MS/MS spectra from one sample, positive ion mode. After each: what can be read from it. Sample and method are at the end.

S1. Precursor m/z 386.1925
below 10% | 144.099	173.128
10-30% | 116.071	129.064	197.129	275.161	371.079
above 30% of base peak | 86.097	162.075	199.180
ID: Fragments with one fitting formula: 86.097 C5H12N+. Possible markers: 86.097 (leucine or isoleucine immonium). It comes off at 219 s.

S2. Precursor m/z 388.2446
below 10% | 173.130	200.126	371.078
10-30% | 116.069	163.110 [C9H13N3+•]	235.070	275.159
above 30% of base peak | 86.097 [C5H12N+]	162.077 [C6H12NO4+]	199.179
ID: Ion C18H34N3O6+, likely [M+H]+ of C18H33N3O6; structure open. This scan alone may not settle the call. (p = 0.87). It comes off at 220 s.

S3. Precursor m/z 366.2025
below 10% | 136.075 [C8H10NO+]	166.087 [C9H12NO2+]
10-30% | 86.097 [C5H12N+]	120.081 [C8H10N+]	128.106 [C7H14NO+]	174.132
above 30% of base peak | 173.128 [C8H17N2O2+]
ID: [M+H]+ of C18H27N3O5; a weak lead is Ser-Leu-Phe, CC(C)CC(NC(=O)C(N)CO)C(=O)NC(Cc1ccccc1)C(=O)O or something close to it. Class: Polypeptides. (p = 0.53). It comes off at 220 s.
Candidates for C18H27N3O5 [M+H]+, with the chance of each: 26% Ser-Leu-Phe, CC(C)CC(NC(=O)C(N)CO)C(=O)NC(Cc1ccccc1)C(=O)O; 7% Ser-Ile-Phe, CCC(C)C(NC(=O)C(N)CO)C(=O)NC(Cc1ccccc1)C(=O)O; 67% something else

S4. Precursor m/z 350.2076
10-30% | 123.113	143.095	145.051	156.138 [C9H18NO+]	166.088	216.124 [C10H18NO4+]
above 30% of base peak | 86.097 [C5H12N+]	120.081 [C8H10N+]	157.133 [C8H17N2O+]	202.107 [C9H16NO4+]
ID: Ion C18H28N3O4+, likely [M+H]+ of C18H27N3O4; structure open. Class: Polypeptides. (p = 0.97). It comes off at 222 s.
Candidates for C18H27N3O4 [M+H]+, with the chance of each: 7% Leu-Ala-Phe, CC(C)CC(N)C(=O)NC(C)C(=O)NC(Cc1ccccc1)C(=O)O; 6% Ile-Ala-Phe, CCC(C)C(N)C(=O)NC(C)C(=O)NC(Cc1ccccc1)C(=O)O; 87% something else

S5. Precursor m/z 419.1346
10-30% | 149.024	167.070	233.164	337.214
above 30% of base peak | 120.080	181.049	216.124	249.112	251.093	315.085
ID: Fragments with one fitting formula: 120.080 C8H10N+. Possible markers: 120.080 (phenylalanine immonium). It comes off at 230 s.

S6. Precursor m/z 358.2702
below 10% | 87.101	132.104	200.184	207.029	227.175 [C12H23N2O2+]
10-30% | 163.039 [C9H7O3+]	245.186 [C12H25N2O3+]
above 30% of base peak | 86.097 [C5H12N+]	199.181 [C11H23N2O+]
ID: Ion C18H36N3O4+, likely [M+H]+ of C18H35N3O4; structure open. (p = 0.96). It comes off at 231 s.
Candidates for C18H35N3O4 [M+H]+, with the chance of each: 15% Leu-leu-leu, CC(C)CC(N)C(=O)NC(CC(C)C)C(=O)NC(CC(C)C)C(=O)O; 4% Ile-Ile-Ile, CCC(C)C(N)C(=O)NC(C(=O)NC(C(=O)O)C(C)CC)C(C)CC; 81% something else

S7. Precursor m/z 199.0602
below 10% | 105.044	121.030	137.024 [C7H5O3+ loss of C2H6O2]	139.040 [C7H7O3+ loss of C2H4O2]	141.053	181.047
10-30% | 95.050 [C6H7O+]	97.028 [C5H5O2+]
above 30% of base peak | 125.024 [C6H5O3+ loss of C3H6O2]	140.047 [C7H8O3+•]
ID: Tentatively Syringic acid, COc1cc(C(=O)O)cc(OC)c1O (C9H10O5, [M+H]+). This spectrum alone may not be enough to confirm it. (p = 0.51). It comes off at 233 s.
Candidates for C9H10O5 [M+H]+, with the chance of each: 51% Syringic acid, COc1cc(C(=O)O)cc(OC)c1O; 49% something else

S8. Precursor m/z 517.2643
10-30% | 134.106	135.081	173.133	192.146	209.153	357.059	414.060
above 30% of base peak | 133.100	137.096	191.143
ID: Fragments with one fitting formula: 137.096 C9H13O+. It comes off at 235 s.

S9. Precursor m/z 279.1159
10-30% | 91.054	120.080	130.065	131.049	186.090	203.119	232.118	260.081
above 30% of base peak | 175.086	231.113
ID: Mass differences fit CH4S to 231.113. Fragments with one fitting formula: 131.049 C9H7O+, 130.065 C9H8N+, 91.054 C7H7+. Possible markers: 130.065 (indole methylene), 91.054 (benzyl or tropylium). It comes off at 238 s.

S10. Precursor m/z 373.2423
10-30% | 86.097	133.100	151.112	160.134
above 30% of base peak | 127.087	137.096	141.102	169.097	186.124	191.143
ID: Fragments with one fitting formula: 169.097 C8H13N2O2+, 151.112 C10H15O+, 141.102 C7H13N2O+, 137.096 C9H13O+, 133.100 C10H13+, 127.087 C6H11N2O+, 86.097 C5H12N+. Possible markers: 86.097 (leucine or isoleucine immonium). It comes off at 239 s.

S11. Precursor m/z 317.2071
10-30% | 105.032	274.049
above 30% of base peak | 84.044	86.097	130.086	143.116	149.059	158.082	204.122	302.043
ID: Tentative composition C15H29N2O5+. This spectrum alone may not be enough to confirm it. It comes off at 241 s.

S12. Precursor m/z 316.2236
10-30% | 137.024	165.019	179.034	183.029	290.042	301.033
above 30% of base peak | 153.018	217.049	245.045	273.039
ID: Not annotated. It comes off at 245 s.

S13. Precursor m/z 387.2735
below 10% | 84.044 [C4H6NO+]	158.079	206.135	228.071
10-30% | 130.087 [C6H12NO2+]	157.131	178.120 [C9H17NNaO+]	204.122	227.069
above 30% of base peak | 205.131 [C10H18N2NaO+]
ID: Tentative composition C20H36N4NaO2+. (p = 0.78). It comes off at 247 s.

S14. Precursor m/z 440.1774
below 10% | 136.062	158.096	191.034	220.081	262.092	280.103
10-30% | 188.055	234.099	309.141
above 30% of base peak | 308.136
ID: Ranked ion formulas (unconfirmed): C18H26N5O8+ (91% of fragment height). Fragments with one fitting formula: 158.096 C11H12N+, 136.062 C5H6N5+. It comes off at 248 s.

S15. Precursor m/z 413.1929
below 10% | 170.061	217.106
10-30% | 118.065 [C8H8N+]	130.064 [C9H8N+]	132.080 [C9H10N+]	161.079	174.091 [C11H12NO+]
above 30% of base peak | 160.076 [C10H10NO+]	216.103 [C13H14NO2+]	234.112 [C13H16NO3+]
ID: Likely Ethyl 2-hydroxy-3-(3-indolyl)propanoate glucoside, CCOC(=O)C(Cc1c[nH]c2ccccc12)OC1OC(CO)C(O)C(O)C1O or a close isomer (C19H25NO8, [M+NH4]+). (p = 0.70). It comes off at 251 s.
Candidates for C19H25NO8 [M+NH4]+, with the chance of each: 70% Ethyl 2-hydroxy-3-(3-indolyl)propanoate glucoside, CCOC(=O)C(Cc1c[nH]c2ccccc12)OC1OC(CO)C(O)C(O)C1O; 30% something else

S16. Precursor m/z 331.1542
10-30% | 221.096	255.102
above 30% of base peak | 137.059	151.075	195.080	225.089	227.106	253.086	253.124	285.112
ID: Mass differences fit C2H6O to 285.112. It comes off at 260 s.

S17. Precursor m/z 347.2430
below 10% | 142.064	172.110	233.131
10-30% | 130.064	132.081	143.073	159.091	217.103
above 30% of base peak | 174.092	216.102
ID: Fragments with one fitting formula: 159.091 C10H11N2+, 130.064 C9H8N+. Possible markers: 159.091 (tryptophan immonium). It comes off at 271 s.

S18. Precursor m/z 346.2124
below 10% | 86.096 [C5H12N+]	130.069	143.072	146.059 [C9H8NO+]	172.114	217.106
10-30% | 159.091 [C10H11N2+]	174.090	233.128 [C13H17N2O2+]
above 30% of base peak | 216.102 [C13H14NO2+]
ID: [M+H]+ of C19H27N3O3; a weak lead is CCOC(=O)C(Cc1c[nH]c2ccccc12)NC(=O)C(N)CC(C)C or something close to it. Class: Carboxylic acids and derivatives. (p = 0.64). It comes off at 272 s.
Candidates for C19H27N3O3 [M+H]+, with the chance of each: 64% CCOC(=O)C(Cc1c[nH]c2ccccc12)NC(=O)C(N)CC(C)C; 4% CCOC(=O)C(Cc1c[nH]c2ccccc12)NC(=O)C(N)C(C)CC (in silico); 32% something else

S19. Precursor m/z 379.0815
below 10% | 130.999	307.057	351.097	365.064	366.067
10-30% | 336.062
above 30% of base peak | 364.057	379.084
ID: Ranked ion formulas (unconfirmed): C21H15O7+ (65% of fragment height). If right, neutral C21H14O7, [M+H]+. It comes off at 272 s.

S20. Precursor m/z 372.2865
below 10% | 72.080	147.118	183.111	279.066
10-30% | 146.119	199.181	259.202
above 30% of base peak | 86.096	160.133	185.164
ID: Fragments with one fitting formula: 160.133 C8H18NO2+, 86.096 C5H12N+. Possible markers: 86.096 (leucine or isoleucine immonium). It comes off at 277 s.

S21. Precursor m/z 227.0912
below 10% | 93.021	95.049 [C6H7O+]	105.044	121.031	123.043 [C7H7O2+]	141.048	154.061
10-30% | 125.023 [C6H5O3+]	181.049 [C9H9O4+ loss of C2H6O]
above 30% of base peak | 140.046 [C7H8O3+•]
ID: Tentatively ethyl 4-hydroxy-3,5-dimethoxybenzoate, CCOC(=O)c1cc(OC)c(O)c(OC)c1 (C11H14O5, [M+H]+). Class: Benzene and substituted derivatives. (p = 0.66). It comes off at 280 s.
Candidates for C11H14O5 [M+H]+, with the chance of each: 66% ethyl 4-hydroxy-3,5-dimethoxybenzoate, CCOC(=O)c1cc(OC)c(O)c(OC)c1; 8% COc1cc(C(=O)CCO)cc(OC)c1O; 26% something else

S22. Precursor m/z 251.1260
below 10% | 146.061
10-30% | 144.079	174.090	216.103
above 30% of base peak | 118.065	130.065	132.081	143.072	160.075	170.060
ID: Fragments with one fitting formula: 132.081 C9H10N+, 130.065 C9H8N+, 118.065 C8H8N+. Possible markers: 130.065 (indole methylene). It comes off at 287 s.

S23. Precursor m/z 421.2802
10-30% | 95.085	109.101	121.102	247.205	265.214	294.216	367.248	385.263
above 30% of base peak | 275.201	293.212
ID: Mass differences fit 3 H2O to 367.248. Fragments with one fitting formula: 109.101 C8H13+. It comes off at 291 s.

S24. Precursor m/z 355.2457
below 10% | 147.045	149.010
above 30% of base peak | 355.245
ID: Composition C18H36NaO5+; not identified further. Another ion of the same compound would help confirm this. It comes off at 307 s.

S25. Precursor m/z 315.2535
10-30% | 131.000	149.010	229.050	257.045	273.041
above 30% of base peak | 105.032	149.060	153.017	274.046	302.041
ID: Tentative composition C18H35O4+. Another ion of the same compound would help confirm this. Much of the strong signal is not assigned to this ion. It comes off at 307 s.

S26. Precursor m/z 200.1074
below 10% | 81.034 [C5H5O+]
10-30% | 106.066 [C7H8N+ loss of C6H6O]	107.073 [C7H9N+•]	108.044 [C6H6NO+ loss of C7H8]	110.056	185.089	200.109
above 30% of base peak | 109.052 [C6H7NO+•]
ID: [M+H]+ of C13H13NO; a weak lead is 3-(4-methylanilino)phenol, Cc1ccc(Nc2cccc(O)c2)cc1 or something close to it. Class: Benzene and substituted derivatives. (p = 0.50). It comes off at 334 s.

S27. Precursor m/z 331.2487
below 10% | 93.071	95.088	150.060	165.125	295.219
10-30% | 105.034 [C7H5O+]	121.102	139.113	277.217
above 30% of base peak | 149.060 [C9H9O2+]
ID: Tentative composition C18H35O5+. Another ion of the same compound would help confirm this. (p = 0.81). It comes off at 351 s.

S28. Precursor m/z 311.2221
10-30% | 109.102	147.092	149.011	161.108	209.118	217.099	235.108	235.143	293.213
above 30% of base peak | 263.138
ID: Fragments with one fitting formula: 147.092 C9H11N2+. It comes off at 355 s.

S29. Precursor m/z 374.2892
10-30% | 95.086 [C7H11+]	109.101 [C8H13+]	121.101 [C9H13+]	133.103	159.116 [C12H15+]	257.191	276.202	294.213
above 30% of base peak | 275.199 [C18H27O2+ loss of C2H13NO3]	293.210 [C18H29O3+ loss of C2H11NO2]
ID: Ion C20H40NO5+, likely [M+NH4]+ of C20H36O5; structure open. (p = 0.89). It comes off at 358 s.

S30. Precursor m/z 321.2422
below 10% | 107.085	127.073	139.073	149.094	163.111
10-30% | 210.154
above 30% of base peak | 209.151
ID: Tentative composition C20H33O3+. Much of the strong signal is not assigned to this ion. It comes off at 359 s.

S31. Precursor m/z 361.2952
above 30% of base peak | 81.070 [C6H9+]	93.070 [C7H9+]	95.086 [C7H11+]	107.086 [C8H11+]	109.101 [C8H13+]	121.100 [C9H13+]	123.117 [C9H15+]	135.117 [C10H15+]	261.222 [C18H29O+]	279.233
ID: Ion C20H41O5+, likely [M+H]+ of C20H40O5; structure open. Class: Fatty Acyls. (p = 0.97). It comes off at 366 s.

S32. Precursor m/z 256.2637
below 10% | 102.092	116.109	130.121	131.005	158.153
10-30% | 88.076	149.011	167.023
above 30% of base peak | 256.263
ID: Tentative composition C16H34NO+. This spectrum alone may not be enough to confirm it. It comes off at 497 s.

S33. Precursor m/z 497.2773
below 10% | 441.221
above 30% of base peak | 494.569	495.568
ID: Composition C28H43NaO4P+; not identified further. Another ion of the same compound would help confirm this. Much of the strong signal is not assigned to this ion. It comes off at 499 s.

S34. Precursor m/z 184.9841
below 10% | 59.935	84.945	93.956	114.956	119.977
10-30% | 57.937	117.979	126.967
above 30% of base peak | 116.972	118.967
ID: Likely inorganic or metal-containing ion. (p = 0.80). It comes off at 655 s.

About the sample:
Source given for the study: food fermentation metagenome
MS platform: maXis
Study design: Untargeted LC-MS/MS metabolomics of commercial and homemade fermented beverages and related liquid foods (beer, wine, kombucha, spirits, kefir and others) from the Global FoodOmics project. Samples differ by product type and there is no experimental intervention.
Preparation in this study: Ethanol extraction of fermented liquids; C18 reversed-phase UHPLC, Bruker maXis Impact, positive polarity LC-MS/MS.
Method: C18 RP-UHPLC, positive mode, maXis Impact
Material: Wine_table_red
Food ontology: cabernet sauvignon, red
Extract: ethanol
Setting: beverage
Data set: GFOP - Food - Plate3 fermentedLQ
